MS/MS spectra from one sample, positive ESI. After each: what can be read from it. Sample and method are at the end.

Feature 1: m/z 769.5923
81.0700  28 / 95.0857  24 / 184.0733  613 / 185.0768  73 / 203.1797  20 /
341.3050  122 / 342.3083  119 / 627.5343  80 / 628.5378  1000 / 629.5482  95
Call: Best ion formula, uncertain: C44H83NO7P+. What was isolated is the M+1 isotope of that ion. The spectrum may be mixed. RT 460 s. Energy setting: 21.

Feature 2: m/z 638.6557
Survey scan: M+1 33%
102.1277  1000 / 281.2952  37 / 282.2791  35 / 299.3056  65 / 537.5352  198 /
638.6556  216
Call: Candidate ion formulas, none certain: C40H84N3O2+ 0.66. Assuming C40H84N3O2+: peaks explained: 537.5352 C34H69N2O2+, 299.3056 C18H39N2O+, 102.1277 C6H16N+. RT 461 s. Energy setting: 21.

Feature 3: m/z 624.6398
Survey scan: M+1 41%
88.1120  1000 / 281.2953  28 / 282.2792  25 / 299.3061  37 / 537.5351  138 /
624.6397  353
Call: Candidate ion formulas, none certain: C39H82N3O2+ 0.61. Assuming C39H82N3O2+: main product ions: 537.5351 C34H69N2O2+, 88.1120 C5H14N+. RT 462 s. Energy setting: 21.

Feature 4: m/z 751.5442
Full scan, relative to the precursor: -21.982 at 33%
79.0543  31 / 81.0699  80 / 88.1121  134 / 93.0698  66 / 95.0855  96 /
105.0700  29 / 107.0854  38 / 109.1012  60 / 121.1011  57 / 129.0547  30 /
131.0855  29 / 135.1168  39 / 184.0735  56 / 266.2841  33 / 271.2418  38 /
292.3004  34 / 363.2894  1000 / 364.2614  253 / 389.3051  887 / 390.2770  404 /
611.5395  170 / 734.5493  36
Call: Best ion formula, uncertain: C43H77NO7P+. What was isolated is the M+1 isotope of that ion. Estimated probability 0.64. RT 462 s. Energy setting: 21.

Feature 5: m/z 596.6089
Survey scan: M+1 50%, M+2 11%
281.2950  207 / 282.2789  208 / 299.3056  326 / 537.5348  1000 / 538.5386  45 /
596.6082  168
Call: Neutral losses: C3H9N to 537.5348. Candidate ion formulas, none certain: C37H78N3O2+ 0.55. Assuming C37H78N3O2+: fragment formulas: 537.5348 C34H69N2O2+, 299.3056 C18H39N2O+, 282.2789 C18H36NO+, 281.2950 C18H37N2+. RT 463 s. Energy setting: 21.

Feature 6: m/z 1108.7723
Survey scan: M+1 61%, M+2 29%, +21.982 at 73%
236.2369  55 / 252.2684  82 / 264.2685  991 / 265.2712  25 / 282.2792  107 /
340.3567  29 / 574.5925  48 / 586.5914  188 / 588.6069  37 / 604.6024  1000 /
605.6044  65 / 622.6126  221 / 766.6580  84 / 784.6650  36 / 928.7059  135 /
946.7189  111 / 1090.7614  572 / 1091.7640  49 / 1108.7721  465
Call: Neutral losses: H2O to 1090.7614, C6H10O5 to 946.7189. Main product ions: 1090.7614 C58H108NO17+, 946.7189 C52H100NO13+, 622.6126 C40H80NO3+, 264.2685 C18H34N+. Ion formula C58H110NO18+; adduct and structure open. Class: Sphingolipids. Estimated probability 0.99. RT 463 s. Energy setting: 21.

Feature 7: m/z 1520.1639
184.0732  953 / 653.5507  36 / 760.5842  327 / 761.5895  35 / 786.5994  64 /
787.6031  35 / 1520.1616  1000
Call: Probably PC 34:1, C42H82NO8P, as [2M+H]+. This ion alone may not settle the call. Estimated probability 0.74. RT 463 s. Energy setting: 21.

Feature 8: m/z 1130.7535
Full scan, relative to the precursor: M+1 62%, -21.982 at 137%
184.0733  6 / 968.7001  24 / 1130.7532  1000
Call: Neutral losses: C6H10O5 to 968.7001. Best ion formula, uncertain: C58H109NNaO18+. Class: Sphingolipids. Estimated probability 0.54. RT 463 s. Energy setting: 21.
Candidates for C58H109NO18 [M+Na]+, with the chance of each: iGb3Cer d18:1/22:0, CCCCCCCCCCCCCC=CC(O)C(COC1OC(CO)C(OC2OC(CO)C(O)C(OC3OC(CO)C(O)C(O)C3O)C2O)C(O)C1O)NC(=O)CCCCCCCCCCCCCCCCCCCCC, p=10%; CCCCCCCCCCCCCC=CC(O)C(COC1OC(COC2OC(CO)C(OC3OC(CO)C(O)C(O)C3O)C(O)C2O)C(O)C(O)C1O)NC(=O)CCCCCCCCCCCCCCCCCCCCC, p=6%; CCCCCCCCCCCCCC=CC(O)C(COC1OC(CO)C(OC2OC(CO)C(OC3OC(CO)C(O)C(O)C3O)C(O)C2O)C(O)C1O)NC(=O)CCCCCCCCCCCCCCCCCCCCC, p=6%; something else, p=78%

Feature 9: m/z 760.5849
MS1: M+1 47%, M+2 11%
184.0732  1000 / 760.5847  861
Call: Ion C42H83NO8P+, likely [M+H]+ of C42H82NO8P; structure open. Class: Glycerophospholipids. A better scan would help confirm this. Estimated probability 0.84. RT 464 s. Energy setting: 21.

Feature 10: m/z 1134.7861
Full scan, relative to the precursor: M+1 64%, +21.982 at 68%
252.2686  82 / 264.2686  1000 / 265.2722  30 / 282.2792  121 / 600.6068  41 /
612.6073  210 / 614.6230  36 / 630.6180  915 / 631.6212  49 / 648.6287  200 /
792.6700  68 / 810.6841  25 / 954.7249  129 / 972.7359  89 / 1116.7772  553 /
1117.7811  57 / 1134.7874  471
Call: Neutral losses: H2O to 1116.7772, C6H12O6 to 954.7249. Peaks explained: 1116.7772 C60H110NO17+, 648.6287 C42H82NO3+, 630.6180 C42H80NO2+, 264.2686 C18H34N+. Ion C60H112NO18+, likely [M+H]+ of C60H111NO18; structure open. Class: Sphingolipids. Estimated probability 0.96. RT 464 s. Energy setting: 21.
Candidates for C60H111NO18 [M+H]+, with the chance of each: CCCCCCCCC=CCCCCCCCCCCCCCC(=O)NC(COC1OC(CO)C(OC2OC(CO)C(OC3OC(CO)C(O)C(O)C3O)C(O)C2O)C(O)C1O)C(O)C=CCCCCCCCCCCCCC, p=30%; iGb3Cer d18:1/24:1, CCCCCCCCC=CCCCCCCCCCCCCCC(=O)NC(COC1OC(CO)C(OC2OC(CO)C(O)C(OC3OC(CO)C(O)C(O)C3O)C2O)C(O)C1O)C(O)C=CCCCCCCCCCCCCC, p=12%; something else, p=58%

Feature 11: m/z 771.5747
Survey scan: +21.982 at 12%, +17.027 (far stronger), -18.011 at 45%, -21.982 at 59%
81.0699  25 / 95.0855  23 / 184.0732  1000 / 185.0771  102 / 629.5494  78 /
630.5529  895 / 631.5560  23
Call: Best ion formula, uncertain: C43H81NO8P+. Class: Glycerophospholipids. What was isolated is the M+1 isotope of that ion. Estimated probability 0.87. RT 464 s. Energy setting: 21.

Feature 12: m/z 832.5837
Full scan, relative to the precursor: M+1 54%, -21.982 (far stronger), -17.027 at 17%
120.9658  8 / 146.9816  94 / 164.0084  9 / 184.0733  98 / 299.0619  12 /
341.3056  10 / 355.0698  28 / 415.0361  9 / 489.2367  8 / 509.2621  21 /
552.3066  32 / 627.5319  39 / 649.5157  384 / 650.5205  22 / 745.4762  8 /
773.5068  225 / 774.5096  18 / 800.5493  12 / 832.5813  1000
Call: Fragment formulas: 773.5068 C43H75NaO8P+, 146.9816 C2H5NaO4P+. Ion C46H84NNaO8P+, likely [M+Na]+ of C46H84NO8P; structure open. Class: Glycerophospholipids. Estimated probability 0.77. RT 467 s. Energy setting: 21.

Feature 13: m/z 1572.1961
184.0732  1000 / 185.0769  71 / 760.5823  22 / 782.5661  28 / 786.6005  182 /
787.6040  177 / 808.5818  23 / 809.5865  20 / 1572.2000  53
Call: Probably PC 36:2, C44H84NO8P, as [2M+H]+. This ion alone may not settle the call. Estimated probability 0.78. RT 467 s. Energy setting: 21.

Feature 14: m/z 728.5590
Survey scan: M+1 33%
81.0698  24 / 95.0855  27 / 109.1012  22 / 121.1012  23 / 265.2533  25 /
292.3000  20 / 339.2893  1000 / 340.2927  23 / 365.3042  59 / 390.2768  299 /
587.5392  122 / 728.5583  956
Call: Neutral losses: C2H8NO4P to 587.5392. Peaks explained: 587.5392 C39H71O3+, 390.2768 C20H41NO4P+, 339.2893 C21H39O3+. Tentatively the lipid PE O-36:3 (C41H78NO7P, [M+H]+). Estimated probability 0.55. RT 468 s. Energy setting: 21.

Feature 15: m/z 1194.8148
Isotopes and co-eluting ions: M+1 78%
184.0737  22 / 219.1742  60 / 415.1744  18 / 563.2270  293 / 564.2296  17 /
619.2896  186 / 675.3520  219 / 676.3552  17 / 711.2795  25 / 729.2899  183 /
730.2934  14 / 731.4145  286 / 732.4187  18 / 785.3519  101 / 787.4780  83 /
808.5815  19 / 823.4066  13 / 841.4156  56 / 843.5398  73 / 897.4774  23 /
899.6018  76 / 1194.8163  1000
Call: Fragments: 731.4145 C44H59O9+, 675.3520 C40H51O9+. Best ion formula, uncertain: C73H112NO12+. Estimated probability 0.35. RT 468 s. Energy setting: 21.

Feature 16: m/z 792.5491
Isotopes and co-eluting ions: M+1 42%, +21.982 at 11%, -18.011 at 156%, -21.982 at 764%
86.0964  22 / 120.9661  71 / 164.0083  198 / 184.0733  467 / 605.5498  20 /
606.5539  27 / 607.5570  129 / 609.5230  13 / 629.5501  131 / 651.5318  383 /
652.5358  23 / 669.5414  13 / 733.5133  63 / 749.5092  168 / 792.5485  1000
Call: Best ion formula, uncertain: C43H80NNaO8P+. Class: Glycerophospholipids. Estimated probability 0.82. RT 468 s. Energy setting: 21.

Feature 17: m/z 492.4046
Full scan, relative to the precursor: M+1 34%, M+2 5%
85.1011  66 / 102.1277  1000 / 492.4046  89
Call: Best ion formula, uncertain: C30H54NO4+. Estimated probability 0.81. RT 468 s. Energy setting: 21.

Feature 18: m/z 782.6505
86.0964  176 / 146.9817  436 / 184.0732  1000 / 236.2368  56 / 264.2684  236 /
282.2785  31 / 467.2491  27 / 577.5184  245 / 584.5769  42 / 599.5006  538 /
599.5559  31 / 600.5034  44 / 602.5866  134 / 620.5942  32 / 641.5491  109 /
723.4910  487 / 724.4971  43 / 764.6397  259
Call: Unknown. The spectrum may be mixed. RT 470 s. Energy setting: 21.

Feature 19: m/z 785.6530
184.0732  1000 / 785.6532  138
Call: Probably SM 40:2;O2, C45H89N2O6P, as [M+H]+. Estimated probability 0.89. RT 471 s. Energy setting: 21.

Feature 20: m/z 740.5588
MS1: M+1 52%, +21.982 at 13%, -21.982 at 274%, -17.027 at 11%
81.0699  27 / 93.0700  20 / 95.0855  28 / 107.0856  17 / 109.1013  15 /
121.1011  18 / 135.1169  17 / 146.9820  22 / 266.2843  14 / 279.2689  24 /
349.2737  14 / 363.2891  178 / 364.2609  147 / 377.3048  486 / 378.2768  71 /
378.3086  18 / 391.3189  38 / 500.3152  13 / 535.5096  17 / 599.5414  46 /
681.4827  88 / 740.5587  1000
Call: Ion C42H79NO7P+, likely [M+H]+ of C42H78NO7P; structure open. Class: Glycerophospholipids. Estimated probability 0.98. RT 471 s. Energy setting: 21.

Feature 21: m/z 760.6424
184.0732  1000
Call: Probably SM 38:1;O2, C43H87N2O6P, as [M+H]+. What was isolated is the M+1 isotope of that ion. Estimated probability 0.88. The spectrum may be mixed. RT 472 s. Energy setting: 21.

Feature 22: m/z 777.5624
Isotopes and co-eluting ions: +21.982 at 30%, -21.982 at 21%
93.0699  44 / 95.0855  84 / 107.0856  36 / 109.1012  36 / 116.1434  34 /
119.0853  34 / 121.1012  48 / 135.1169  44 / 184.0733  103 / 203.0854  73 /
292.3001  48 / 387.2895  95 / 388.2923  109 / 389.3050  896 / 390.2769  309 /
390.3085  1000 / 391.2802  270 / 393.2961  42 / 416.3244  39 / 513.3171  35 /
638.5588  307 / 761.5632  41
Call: Ion formula C45H79NO7P+; adduct and structure open. What was isolated is the M+1 isotope of that ion. RT 472 s. Energy setting: 21.

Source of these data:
Organism or sample type: Homo sapiens; human cytomegalovirus
Acquired on: Thermo Orbitrap Exploris 240
Study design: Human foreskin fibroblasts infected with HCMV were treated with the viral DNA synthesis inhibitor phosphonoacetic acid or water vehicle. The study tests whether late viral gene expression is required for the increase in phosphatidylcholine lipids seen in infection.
Run details: treatment: HCMV infection with vehicle (water); material: cultured primary fibroblast cells; time: 72 hours post infection; method: positive mode, reversed phase C18; strain: primary human foreskin fibroblasts (HFF)
Data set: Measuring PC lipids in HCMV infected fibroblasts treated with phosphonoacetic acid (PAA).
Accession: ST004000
